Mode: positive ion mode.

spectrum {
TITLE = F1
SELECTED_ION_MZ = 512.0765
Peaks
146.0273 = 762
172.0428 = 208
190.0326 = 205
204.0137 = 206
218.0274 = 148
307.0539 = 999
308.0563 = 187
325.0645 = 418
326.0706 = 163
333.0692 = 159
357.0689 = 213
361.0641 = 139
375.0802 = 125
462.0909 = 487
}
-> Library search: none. No confident formula. It comes off at 1337 s.

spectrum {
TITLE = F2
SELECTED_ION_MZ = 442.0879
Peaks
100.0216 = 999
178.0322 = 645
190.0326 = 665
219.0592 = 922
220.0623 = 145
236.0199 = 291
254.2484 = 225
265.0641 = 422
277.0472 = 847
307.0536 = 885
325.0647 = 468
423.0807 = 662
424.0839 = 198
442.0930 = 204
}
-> Ion formula probably C21H20N3O4S2+. It comes off at 1338 s.
Assigned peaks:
- m/z 100.0216 C4H6NS+
- m/z 178.0322 C9H8NOS+
- m/z 219.0592 C11H11N2OS+
- m/z 236.0199 C11H10NOS2+
- m/z 277.0472 C13H13N2OS2+
- m/z 307.0536 C17H11N2O2S+
- m/z 325.0647 C17H13N2O3S+
- m/z 442.0930 C21H20N3O4S2+ precursor

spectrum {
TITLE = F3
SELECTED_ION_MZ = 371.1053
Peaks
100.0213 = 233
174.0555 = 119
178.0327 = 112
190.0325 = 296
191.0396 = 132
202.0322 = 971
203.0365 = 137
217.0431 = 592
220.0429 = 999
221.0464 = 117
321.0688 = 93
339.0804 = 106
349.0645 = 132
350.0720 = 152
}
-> Ion formula probably C19H19N2O4S+. It comes off at 1339 s.
Assigned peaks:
- m/z 100.0213 C4H6NS+
- m/z 174.0555 C10H8NO2+
- m/z 178.0327 C9H8NOS+
- m/z 191.0396 C10H9NOS+•
- m/z 202.0322 C11H8NOS+
- m/z 217.0431 C11H9N2OS+
- m/z 220.0429 C11H10NO2S+
- m/z 321.0688 C18H13N2O2S+ (CH6O2 lost)
- m/z 339.0804 C18H15N2O3S+ (CH4O lost)

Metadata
Sample origin: Pseudomonas aeruginosa
MS platform: maXis
Preparation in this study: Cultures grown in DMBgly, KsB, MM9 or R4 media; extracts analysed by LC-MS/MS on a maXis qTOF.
Strain: TUEPA
Medium: DMBgly
Data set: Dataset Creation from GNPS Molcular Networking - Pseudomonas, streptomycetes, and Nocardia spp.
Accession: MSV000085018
